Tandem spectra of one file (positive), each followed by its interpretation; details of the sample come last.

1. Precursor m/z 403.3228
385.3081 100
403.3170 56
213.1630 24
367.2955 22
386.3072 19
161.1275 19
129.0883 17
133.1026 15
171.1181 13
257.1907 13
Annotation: Formula candidates: C26H43O3+ 0.25. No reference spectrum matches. It comes off at 4.4 min.

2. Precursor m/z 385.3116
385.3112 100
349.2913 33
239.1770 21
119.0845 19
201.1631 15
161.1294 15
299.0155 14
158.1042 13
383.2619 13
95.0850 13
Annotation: Ion formula probably C26H41O2+. This scan alone may not settle the call. It comes off at 4.5 min.

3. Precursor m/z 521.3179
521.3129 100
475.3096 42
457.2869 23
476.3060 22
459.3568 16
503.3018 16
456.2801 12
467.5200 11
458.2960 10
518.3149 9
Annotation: Precursor loses CH2O2 to 475.3096. Formula: undetermined. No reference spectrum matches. It comes off at 5.3 min.

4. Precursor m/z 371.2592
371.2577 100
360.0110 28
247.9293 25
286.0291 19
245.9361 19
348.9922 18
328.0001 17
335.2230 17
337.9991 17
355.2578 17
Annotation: The ion is C24H35O3+. This scan alone may not settle the call. Much of the strong signal is not assigned to this ion. It comes off at 4.5 min.

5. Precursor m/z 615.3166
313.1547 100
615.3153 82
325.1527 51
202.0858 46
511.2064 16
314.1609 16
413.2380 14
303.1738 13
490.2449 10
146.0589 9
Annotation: [M+Na]+ of C33H44N4O6; best candidate, uncertain: Urobilinogen, CCC1=C(C)C(Cc2[nH]c(Cc3[nH]c(CC4NC(=O)C(C)=C4CC)c(C)c3CCC(=O)O)c(CCC(=O)O)c2C)NC1=O. Class: Tetrapyrroles and derivatives. It comes off at 4.7 min.
Possible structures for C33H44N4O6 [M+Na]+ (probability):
  Urobilinogen, CCC1=C(C)C(Cc2[nH]c(Cc3[nH]c(CC4NC(=O)C(C)=C4CC)c(C)c3CCC(=O)O)c(CCC(=O)O)c2C)NC1=O: 0.60
  CCC1=C(C)C(Cc2[nH]c(Cc3[nH]c(CC4NC(=O)C(CC)=C4C)c(C)c3CCC(=O)O)c(CCC(=O)O)c2C)NC1=O: 0.07
  something else: 0.33
Annotated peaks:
  202.0858: C12H12NO2+
  303.1738: C22H23O+
  511.2064: C30H32NaO6+
  615.3153: C33H44N4NaO6+ precursor

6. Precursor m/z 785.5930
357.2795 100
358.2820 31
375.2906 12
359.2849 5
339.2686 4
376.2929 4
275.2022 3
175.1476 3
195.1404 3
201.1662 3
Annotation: The ion is C48H81O8+. This scan alone may not settle the call. It comes off at 5.2 min.
Possible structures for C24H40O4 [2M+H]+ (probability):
  ChenoDeoxyCholic acid, CC(CCC(=O)O)C1CCC2C3C(O)CC4CC(O)CCC4(C)C3CCC12C: 0.23
  Deoxycholic acid, CC(CCC(=O)O)C1CCC2C3CCC4CC(O)CCC4(C)C3CC(O)C12C: 0.12
  Hyodeoxycholic acid, CC(CCC(=O)O)C1CCC2C3CC(O)C4CC(O)CCC4(C)C3CCC12C: 0.08
  CC(CCC(=O)O)C1CCC2C3CCC4CC(O)CCC4(C)C3C(O)CC12C: 0.07
  1beta,3alpha-Dihydroxy-5beta-cholan-24-oic Acid, CC(CCC(=O)O)C1CCC2C3CCC4CC(O)CC(O)C4(C)C3CCC12C: 0.06
  something else: 0.44
Annotated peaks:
  339.2686: C24H35O+
  357.2795: C24H37O2+
  375.2906: C24H39O3+

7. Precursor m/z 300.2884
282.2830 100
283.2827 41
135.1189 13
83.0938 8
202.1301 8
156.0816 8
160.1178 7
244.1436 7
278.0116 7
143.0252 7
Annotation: The ion is C18H38NO2+. This scan alone may not settle the call. Much of the strong signal is not assigned to this ion. It comes off at 5.4 min.

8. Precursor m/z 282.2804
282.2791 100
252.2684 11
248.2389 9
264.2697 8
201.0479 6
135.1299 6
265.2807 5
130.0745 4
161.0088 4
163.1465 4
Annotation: Ion formula probably C18H36NO+. It comes off at 5.4 min.

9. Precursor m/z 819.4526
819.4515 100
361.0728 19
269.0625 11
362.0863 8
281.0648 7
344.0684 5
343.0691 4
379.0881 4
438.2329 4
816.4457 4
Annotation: Likely formula C42H68O14 ([M+Na]+, ion C42H68NaO14+). It comes off at 4.7 min.

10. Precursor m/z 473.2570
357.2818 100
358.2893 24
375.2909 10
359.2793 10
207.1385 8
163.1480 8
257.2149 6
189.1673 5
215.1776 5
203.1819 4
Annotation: Likely formula C24H40O7S ([M+H]+, ion C24H41O7S+). Class: Steroids and steroid derivatives. It comes off at 4.4 min.
Possible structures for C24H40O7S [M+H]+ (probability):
  Chenodeoxycholic acid sulfate, CC(CCC(=O)O)C1CCC2C3C(OS(=O)(=O)O)CC4CC(O)CCC4(C)C3CCC12C: 0.15
  something else: 0.85
Annotated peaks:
  163.1480: C12H19+
  189.1673: C11H25S+
  203.1819: C12H27S+
  207.1385: C13H19O2+
  357.2818: C21H41O2S+
  359.2793: C20H39O5+
  375.2909: C24H39O3+

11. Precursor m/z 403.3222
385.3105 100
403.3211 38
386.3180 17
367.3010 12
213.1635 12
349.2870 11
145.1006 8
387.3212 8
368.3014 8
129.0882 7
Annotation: [M+H-2H2O]+ of C26H46O5; a weak lead is CC(CCC(O)CCO)C1CCC2C3C(O)CC4CC(O)CCC4(C)C3CC(O)C12C or something close to it. Class: Steroids and steroid derivatives. It comes off at 4.4 min.
Annotated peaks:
  145.1006: C11H13+
  213.1635: C16H21+
  349.2870: C26H37+
  367.3010: C26H39O+
  385.3105: C26H41O2+
  386.3180: C26H42O2+•
  403.3211: C26H43O3+ precursor

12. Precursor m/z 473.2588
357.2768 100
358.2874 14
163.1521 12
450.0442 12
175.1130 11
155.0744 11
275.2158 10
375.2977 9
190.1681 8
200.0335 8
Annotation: The ion is C24H41O7S+. This scan alone may not settle the call. Much of the strong signal is not assigned to this ion. It comes off at 4.3 min.

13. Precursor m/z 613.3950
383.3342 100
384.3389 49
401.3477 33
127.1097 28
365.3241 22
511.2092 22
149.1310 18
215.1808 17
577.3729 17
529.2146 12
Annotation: The ion is C33H57O10+. This scan alone may not settle the call. It comes off at 4.8 min.

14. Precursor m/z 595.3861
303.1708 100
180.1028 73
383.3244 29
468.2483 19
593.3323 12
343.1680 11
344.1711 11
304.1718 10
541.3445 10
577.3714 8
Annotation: The ion is C33H55O9+. This scan alone may not settle the call. Much of the strong signal is not assigned to this ion. It comes off at 4.8 min.

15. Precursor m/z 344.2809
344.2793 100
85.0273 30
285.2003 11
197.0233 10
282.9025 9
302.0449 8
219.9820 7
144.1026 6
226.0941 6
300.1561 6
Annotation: The ion is C19H38NO4+. This scan alone may not settle the call. It comes off at 4.9 min.

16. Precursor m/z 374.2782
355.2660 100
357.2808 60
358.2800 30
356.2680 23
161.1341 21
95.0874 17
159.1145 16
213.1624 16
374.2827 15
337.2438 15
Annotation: Formula: undetermined. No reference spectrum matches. It comes off at 4.4 min.

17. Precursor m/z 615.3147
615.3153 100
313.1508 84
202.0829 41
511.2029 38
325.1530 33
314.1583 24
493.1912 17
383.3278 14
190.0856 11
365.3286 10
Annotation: [M+Na]+ of C33H44N4O6; best candidate, uncertain: Urobilinogen, CCC1=C(C)C(Cc2[nH]c(Cc3[nH]c(CC4NC(=O)C(C)=C4CC)c(C)c3CCC(=O)O)c(CCC(=O)O)c2C)NC1=O. Class: Tetrapyrroles and derivatives. It comes off at 4.7 min.
Possible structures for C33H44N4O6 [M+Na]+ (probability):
  Urobilinogen, CCC1=C(C)C(Cc2[nH]c(Cc3[nH]c(CC4NC(=O)C(C)=C4CC)c(C)c3CCC(=O)O)c(CCC(=O)O)c2C)NC1=O: 0.58
  CCC1=C(C)C(Cc2[nH]c(Cc3[nH]c(CC4NC(=O)C(CC)=C4C)c(C)c3CCC(=O)O)c(CCC(=O)O)c2C)NC1=O: 0.07
  something else: 0.35
Annotated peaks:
  190.0856: C11H12NO2+

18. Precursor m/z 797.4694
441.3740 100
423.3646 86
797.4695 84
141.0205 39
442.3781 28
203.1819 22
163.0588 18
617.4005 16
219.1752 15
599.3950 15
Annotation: [M+H]+ of C42H68O14; a weak lead is Soyasaponin III, CC1(C)CC(O)C2(C)CCC3(C)C(=CCC4C5(C)CCC(OC6OC(C(=O)O)C(O)C(O)C6OC6OC(CO)C(O)C(O)C6O)C(C)(CO)C5CCC43C)C2C1 or something close to it. It comes off at 4.7 min.

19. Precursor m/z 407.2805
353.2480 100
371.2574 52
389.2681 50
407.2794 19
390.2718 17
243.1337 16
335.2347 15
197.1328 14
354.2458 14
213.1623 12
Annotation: [M+H]+ of C24H38O5; best candidate, uncertain: 3-alpha-7-beta-12-keto, CC(CCC(=O)O)C1CCC2C3C(O)CC4CC(O)CCC4(C)C3CC(=O)C12C. Class: Steroids and steroid derivatives. It comes off at 4.3 min.
Possible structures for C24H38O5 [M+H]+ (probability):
  3-alpha-7-beta-12-keto, CC(CCC(=O)O)C1CCC2C3C(O)CC4CC(O)CCC4(C)C3CC(=O)C12C: 0.55
  3alpha,12beta-Dihydroxy-11-oxo-5beta-cholan-24-oic Acid, CC(CCC(=O)O)C1CCC2C3CCC4CC(O)CCC4(C)C3C(=O)C(O)C12C: 0.05
  CC(CCC(=O)O)C1CC(=O)C2C3CCC4CC(O)CCC4(C)C3CC(O)C12C: 0.04
  something else: 0.36
Annotated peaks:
  197.1328: C15H17+
  213.1623: C16H21+
  335.2347: C24H31O+
  353.2480: C24H33O2+
  371.2574: C24H35O3+
  389.2681: C24H37O4+
  407.2794: C24H39O5+ precursor

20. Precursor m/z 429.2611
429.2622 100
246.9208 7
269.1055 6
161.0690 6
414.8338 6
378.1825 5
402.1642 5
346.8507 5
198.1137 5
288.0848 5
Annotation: Ion formula probably C24H38NaO5+. This scan alone may not settle the call. It comes off at 4.3 min.

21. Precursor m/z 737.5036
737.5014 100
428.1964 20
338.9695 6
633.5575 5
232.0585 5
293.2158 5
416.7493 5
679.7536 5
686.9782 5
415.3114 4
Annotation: The ion is C36H74NaO13+. This ion alone may not settle the call. It comes off at 5.4 min.

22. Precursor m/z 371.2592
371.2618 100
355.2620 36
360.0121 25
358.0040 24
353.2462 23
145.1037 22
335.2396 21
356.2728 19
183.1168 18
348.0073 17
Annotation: Formula: undetermined. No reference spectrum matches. It comes off at 4.5 min.

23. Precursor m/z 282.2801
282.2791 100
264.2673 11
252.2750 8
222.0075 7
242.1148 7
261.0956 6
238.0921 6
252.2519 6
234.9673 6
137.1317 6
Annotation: Likely formula C18H35NO ([M+H]+, ion C18H36NO+). It comes off at 5.4 min.

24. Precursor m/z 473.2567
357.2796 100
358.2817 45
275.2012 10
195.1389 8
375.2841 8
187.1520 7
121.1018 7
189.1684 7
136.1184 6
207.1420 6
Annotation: Likely formula C24H40O7S ([M+H]+, ion C24H41O7S+). It comes off at 4.4 min.

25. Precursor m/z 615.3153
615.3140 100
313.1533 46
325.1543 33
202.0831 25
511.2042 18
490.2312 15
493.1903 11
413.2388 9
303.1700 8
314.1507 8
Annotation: [M+Na]+ of C33H44N4O6; best candidate, uncertain: Urobilinogen, CCC1=C(C)C(Cc2[nH]c(Cc3[nH]c(CC4NC(=O)C(C)=C4CC)c(C)c3CCC(=O)O)c(CCC(=O)O)c2C)NC1=O. Class: Tetrapyrroles and derivatives. It comes off at 4.7 min.
Possible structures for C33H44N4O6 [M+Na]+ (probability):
  Urobilinogen, CCC1=C(C)C(Cc2[nH]c(Cc3[nH]c(CC4NC(=O)C(C)=C4CC)c(C)c3CCC(=O)O)c(CCC(=O)O)c2C)NC1=O: 0.58
  CCC1=C(C)C(Cc2[nH]c(Cc3[nH]c(CC4NC(=O)C(CC)=C4C)c(C)c3CCC(=O)O)c(CCC(=O)O)c2C)NC1=O: 0.07
  something else: 0.35

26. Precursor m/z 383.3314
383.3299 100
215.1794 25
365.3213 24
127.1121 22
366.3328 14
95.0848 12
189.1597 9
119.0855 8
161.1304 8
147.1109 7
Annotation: The ion is C27H43O+. It comes off at 5.3 min.

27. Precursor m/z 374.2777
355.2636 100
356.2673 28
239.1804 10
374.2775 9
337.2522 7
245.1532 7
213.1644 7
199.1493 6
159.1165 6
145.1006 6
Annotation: By mass alone: 159.1165 C12H15+, 145.1006 C11H13+. Formula: undetermined. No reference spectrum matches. It comes off at 4.5 min.

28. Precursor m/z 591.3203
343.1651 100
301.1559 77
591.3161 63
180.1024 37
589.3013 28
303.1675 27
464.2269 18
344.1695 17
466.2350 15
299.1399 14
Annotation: Ion formula probably C33H43N4O6+. Class: Tetrapyrroles and derivatives. It comes off at 4.3 min.
Annotated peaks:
  180.1024: C10H14NO2+
  299.1399: C17H19N2O3+
  301.1559: C17H21N2O3+
  343.1651: C19H23N2O4+
  591.3161: C33H43N4O6+ precursor

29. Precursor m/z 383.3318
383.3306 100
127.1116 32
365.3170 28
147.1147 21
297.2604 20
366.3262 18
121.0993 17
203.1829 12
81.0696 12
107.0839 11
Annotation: The ion is C27H43O+. It comes off at 5.3 min.

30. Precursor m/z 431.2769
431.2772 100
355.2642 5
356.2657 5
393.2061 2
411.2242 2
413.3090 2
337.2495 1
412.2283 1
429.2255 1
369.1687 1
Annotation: Ion formula probably C24H40NaO5+. It comes off at 4.6 min.

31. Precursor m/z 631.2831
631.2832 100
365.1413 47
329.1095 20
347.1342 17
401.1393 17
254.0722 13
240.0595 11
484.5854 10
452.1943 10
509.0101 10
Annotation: Formula candidates: C27H43N4O13+ 0.12. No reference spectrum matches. It comes off at 4.7 min.

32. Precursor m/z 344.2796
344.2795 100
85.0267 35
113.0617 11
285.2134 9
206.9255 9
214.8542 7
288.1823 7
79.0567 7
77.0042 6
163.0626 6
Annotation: The ion is C19H38NO4+. This scan alone may not settle the call. It comes off at 5.0 min.

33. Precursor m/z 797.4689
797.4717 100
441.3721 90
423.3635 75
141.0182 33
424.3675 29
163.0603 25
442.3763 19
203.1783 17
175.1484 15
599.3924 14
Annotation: [M+H]+ of C42H68O14; a weak lead is Soyasaponin III, CC1(C)CC(O)C2(C)CCC3(C)C(=CCC4C5(C)CCC(OC6OC(C(=O)O)C(O)C(O)C6OC6OC(CO)C(O)C(O)C6O)C(C)(CO)C5CCC43C)C2C1 or something close to it. Class: Prenol lipids. It comes off at 4.7 min.
Possible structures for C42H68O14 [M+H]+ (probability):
  Soyasaponin III, CC1(C)CC(O)C2(C)CCC3(C)C(=CCC4C5(C)CCC(OC6OC(C(=O)O)C(O)C(O)C6OC6OC(CO)C(O)C(O)C6O)C(C)(CO)C5CCC43C)C2C1: 0.67
  CC1(C)CC2C3=CCC4C5(C)CCC(OC6OC(C(=O)O)C(O)C(O)C6OC6OC(CO)C(O)C(O)C6O)C(C)(CO)C5CCC4(C)C3(C)CCC2(C)CC1O: 0.07
  something else: 0.26
Annotated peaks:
  141.0182: C6H5O4+
  163.0603: C6H11O5+
  175.1484: C13H19+
  203.1783: C15H23+
  423.3635: C30H47O+
  441.3721: C30H49O2+
  599.3924: C36H55O7+
  797.4717: C42H69O14+ precursor

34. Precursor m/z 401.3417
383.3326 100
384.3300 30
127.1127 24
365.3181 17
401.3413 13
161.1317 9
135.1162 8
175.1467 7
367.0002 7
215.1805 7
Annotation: Likely formula C27H44O2 ([M+H]+, ion C27H45O2+). Class: Steroids and steroid derivatives. It comes off at 5.3 min.
Possible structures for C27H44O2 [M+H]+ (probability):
  alfacalcidol, C=C1C(=CC=C2CCCC3(C)C2CCC3C(C)CCCC(C)C)CC(O)CC1O: 0.25
  cholesta-5,7-dien-3beta,25-diol, CC(CCCC(C)(C)O)C1CCC2C3=CC=C4CC(O)CCC4(C)C3CCC21C: 0.10
  3beta-hydroxy-5-cholesten-26-al, CC(C=O)CCCC(C)C1CCC2C3CC=C4CC(O)CCC4(C)C3CCC12C: 0.08
  Calcidiol, C=C1CCC(O)CC1=CC=C1CCCC2(C)C1CCC2C(C)CCCC(C)(C)O: 0.04
  something else: 0.53
Annotated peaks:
  135.1162: C10H15+
  161.1317: C12H17+
  215.1805: C16H23+
  365.3181: C27H41+
  383.3326: C27H43O+
  401.3413: C27H45O2+ precursor

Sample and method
Source: Homo sapiens
Mass spectrometer: impact
Preparation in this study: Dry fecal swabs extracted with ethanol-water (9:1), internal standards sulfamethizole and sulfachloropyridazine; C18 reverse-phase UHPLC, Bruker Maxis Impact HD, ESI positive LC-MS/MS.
Clinical group: healthy
Time: day 24
Extract: ethanol-water (9:1)
Material: feces
Method: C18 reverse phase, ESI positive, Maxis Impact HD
Title: Malawi Legume Study
